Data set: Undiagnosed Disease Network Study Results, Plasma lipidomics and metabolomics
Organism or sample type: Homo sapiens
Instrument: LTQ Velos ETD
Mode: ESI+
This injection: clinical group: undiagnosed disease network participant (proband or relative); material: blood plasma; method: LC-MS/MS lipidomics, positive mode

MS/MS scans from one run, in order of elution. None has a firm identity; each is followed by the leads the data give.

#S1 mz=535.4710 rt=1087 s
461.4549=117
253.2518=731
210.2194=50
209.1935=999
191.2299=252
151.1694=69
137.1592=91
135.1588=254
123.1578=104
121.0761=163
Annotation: Ion formula probably C34H63O4+. A better scan would help confirm this.

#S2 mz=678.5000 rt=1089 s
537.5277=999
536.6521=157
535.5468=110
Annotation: Ion formula probably C44H69ClNO2+. A better scan would help confirm this. (p = 0.70).
Fragment ions: 537.5277 C38H67N+•

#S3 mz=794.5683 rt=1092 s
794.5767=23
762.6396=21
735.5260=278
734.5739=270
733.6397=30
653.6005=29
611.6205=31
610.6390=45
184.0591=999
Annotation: Ion formula probably C45H81NO8P+. A better scan would help confirm this.

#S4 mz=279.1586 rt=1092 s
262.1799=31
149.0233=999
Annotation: C16H23O4+; most likely C16H22O4 as [M+H]+. No structure assigned. Class: Benzene and substituted derivatives. (p = 0.88).
Fragment ions: 149.0233 C8H5O3+
Chance of each structure for C16H22O4 [M+H]+: Dibutyl phthalate, CCCCOC(=O)c1ccccc1C(=O)OCCCC: 0.29 | Diisobutyl phthalate, CC(C)COC(=O)c1ccccc1C(=O)OCC(C)C: 0.08 | Octyl hydrogen phthalate, CCCCCCCCOC(=O)c1ccccc1C(=O)O: 0.06 | MEHP, CCCCC(CC)COC(=O)c1ccccc1C(=O)O: 0.05 | something else: 0.52

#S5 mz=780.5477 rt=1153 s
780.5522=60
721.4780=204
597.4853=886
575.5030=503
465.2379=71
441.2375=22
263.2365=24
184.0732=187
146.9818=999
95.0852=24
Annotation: C42H80NNaO8P+; most likely C42H80NO8P as [M+Na]+. No structure assigned. Class: Glycerophospholipids. (p = 0.83).
Fragment ions: 780.5522 precursor | 721.4780 C39H71NaO8P+ | 575.5030 C37H67O4+ | 465.2379 C23H39NaO6P+ | 146.9818 C2H5NaO4P+

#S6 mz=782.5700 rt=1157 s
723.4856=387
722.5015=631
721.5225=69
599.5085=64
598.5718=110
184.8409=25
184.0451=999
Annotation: Ion formula probably C44H81NO8P+. A better scan would help confirm this.

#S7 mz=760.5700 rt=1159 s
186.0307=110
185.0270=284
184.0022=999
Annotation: Ion formula probably C45H78NO8+.

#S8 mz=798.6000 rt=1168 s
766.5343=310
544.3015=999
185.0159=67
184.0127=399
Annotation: Ion formula probably C45H85NO8P+. (p = 0.56).
Fragment ions: 544.3015 C27H47NO8P+

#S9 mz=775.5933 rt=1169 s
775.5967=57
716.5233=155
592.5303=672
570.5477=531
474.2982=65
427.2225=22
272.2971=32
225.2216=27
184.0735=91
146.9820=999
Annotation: Ion formula probably C42H84N2O8P+. A better scan would help confirm this. (p = 0.77).
Fragment ions: 775.5967 precursor | 716.5233 C39H75NO8P+ | 592.5303 C37H70NO4+ | 474.2982 C24H45NO6P+ | 184.0735 C5H15NO4P+

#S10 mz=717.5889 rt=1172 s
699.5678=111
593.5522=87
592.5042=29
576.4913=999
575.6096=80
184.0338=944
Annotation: Ion formula probably C40H82N2O6P+. A better scan would help confirm this.

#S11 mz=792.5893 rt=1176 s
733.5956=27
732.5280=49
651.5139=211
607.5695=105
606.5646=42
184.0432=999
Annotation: Ion formula probably C46H83NO7P+. Class: Glycerophospholipids. A better scan would help confirm this. (p = 0.88).
Fragment ions: 607.5695 C42H73NO+•

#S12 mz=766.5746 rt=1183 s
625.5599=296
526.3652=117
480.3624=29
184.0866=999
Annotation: Tentatively the lipid PC 36:3 (C44H82NO8P, [M+H-H2O]+). A better scan would help confirm this. (p = 0.67).
Fragment ions: 526.3652 C29H53NO5P+

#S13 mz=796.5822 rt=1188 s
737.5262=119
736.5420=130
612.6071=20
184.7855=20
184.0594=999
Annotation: Ion formula probably C45H83NO8P+.
Fragment ions: 736.5420 C43H77O7P+• | 184.0594 C8H10NO4+

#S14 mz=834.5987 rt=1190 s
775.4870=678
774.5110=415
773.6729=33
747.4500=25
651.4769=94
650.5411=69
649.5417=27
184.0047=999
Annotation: Ion formula probably C48H85NO8P+. A better scan would help confirm this. Some main peaks are unassigned, so the spectrum may be mixed.

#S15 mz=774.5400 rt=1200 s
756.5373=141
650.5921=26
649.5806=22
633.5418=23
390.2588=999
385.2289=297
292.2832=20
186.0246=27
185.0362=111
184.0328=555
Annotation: Ion formula probably C45H77NO7P+. A better scan would help confirm this.

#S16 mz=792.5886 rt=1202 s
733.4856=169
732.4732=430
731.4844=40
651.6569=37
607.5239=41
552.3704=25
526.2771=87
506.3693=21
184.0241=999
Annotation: Ion formula probably C46H83NO7P+. A better scan would help confirm this.

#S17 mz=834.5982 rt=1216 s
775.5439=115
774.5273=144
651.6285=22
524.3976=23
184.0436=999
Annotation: Ion formula probably C48H85NO8P+. A better scan would help confirm this. (p = 0.87)

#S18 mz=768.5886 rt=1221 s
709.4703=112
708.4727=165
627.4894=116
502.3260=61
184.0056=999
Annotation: Ion formula probably C44H83NO7P+. A better scan would help confirm this.

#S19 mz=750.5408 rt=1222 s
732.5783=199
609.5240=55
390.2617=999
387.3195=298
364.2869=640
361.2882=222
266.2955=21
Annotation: Ion formula probably C43H77NO7P+.

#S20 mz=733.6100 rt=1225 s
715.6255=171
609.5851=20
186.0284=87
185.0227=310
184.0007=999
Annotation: Formula candidates: C42H86O7P+ 0.40.

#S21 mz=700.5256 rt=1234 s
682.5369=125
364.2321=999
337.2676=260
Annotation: Composition C39H75NO7P+; not identified further.

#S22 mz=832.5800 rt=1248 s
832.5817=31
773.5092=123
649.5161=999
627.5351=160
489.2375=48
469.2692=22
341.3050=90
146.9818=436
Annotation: Tentatively the lipid PC 38:4 (C46H84NO8P, [M+Na]+). (p = 0.50).
Fragment ions: 832.5817 precursor | 773.5092 C43H75NaO8P+ | 627.5351 C41H71O4+ | 489.2375 C25H39NaO6P+ | 341.3050 C21H41O3+ | 146.9818 C2H5NaO4P+

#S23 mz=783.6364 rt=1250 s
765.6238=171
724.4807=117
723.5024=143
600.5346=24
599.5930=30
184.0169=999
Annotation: Ion formula probably C45H88N2O6P+. A better scan would help confirm this.

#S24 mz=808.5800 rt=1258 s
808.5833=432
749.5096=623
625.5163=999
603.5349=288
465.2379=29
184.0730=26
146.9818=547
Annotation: Ion formula probably C44H84NNaO8P+. Class: Glycerophospholipids. (p = 0.64).
Fragment ions: 808.5833 precursor | 749.5096 C41H75NaO8P+ | 603.5349 C39H71O4+ | 146.9818 C2H5NaO4P+

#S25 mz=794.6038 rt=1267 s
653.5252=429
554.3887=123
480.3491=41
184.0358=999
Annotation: Ion formula probably C46H85NO7P+.

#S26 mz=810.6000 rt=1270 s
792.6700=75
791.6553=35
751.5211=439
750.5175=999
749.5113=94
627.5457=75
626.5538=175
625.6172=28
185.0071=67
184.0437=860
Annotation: Ion formula probably C46H85NO8P+. Class: Glycerophospholipids. (p = 0.87).
Fragment ions: 750.5175 C43H75O8P+• | 627.5457 C38H76O4P+

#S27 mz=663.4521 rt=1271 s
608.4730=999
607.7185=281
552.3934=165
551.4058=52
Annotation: Composition C42H64O4P+; not identified further. A better scan would help confirm this. Some main peaks are unassigned, so the spectrum may be mixed.

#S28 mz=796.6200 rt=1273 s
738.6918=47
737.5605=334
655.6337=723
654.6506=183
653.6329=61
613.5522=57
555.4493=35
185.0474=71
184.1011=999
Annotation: Ion formula probably C46H87NO7P+.

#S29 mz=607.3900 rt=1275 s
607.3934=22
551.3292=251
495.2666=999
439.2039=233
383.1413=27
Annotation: C38H56O4P+; most likely C38H55O4P as [M+H]+. No structure assigned. Class: Organic phosphoric acids and derivatives. (p = 0.88).
Fragment ions: 607.3934 precursor | 551.3292 C34H48O4P+ | 495.2666 C30H40O4P+ | 439.2039 C26H32O4P+
Chance of each structure for C38H55O4P [M+H]+: CC(C)(C)c1ccc(OP(=O)(Oc2ccc(C(C)(C)C)cc2C(C)(C)C)Oc2ccc(C(C)(C)C)cc2C(C)(C)C)cc1 (in silico): 0.16 | (2-tert-butylphenyl) bis(2,4-ditert-butylphenyl) phosphate, CC(C)(C)c1ccc(OP(=O)(Oc2ccccc2C(C)(C)C)Oc2ccc(C(C)(C)C)cc2C(C)(C)C)c(C(C)(C)C)c1: 0.04 | something else: 0.80

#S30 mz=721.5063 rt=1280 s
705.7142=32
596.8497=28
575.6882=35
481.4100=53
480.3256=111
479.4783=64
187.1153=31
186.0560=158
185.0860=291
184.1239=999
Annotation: Ion formula probably C38H73O12+. A better scan would help confirm this. (p = 0.54).
Fragment ions: 184.1239 C14H16+•
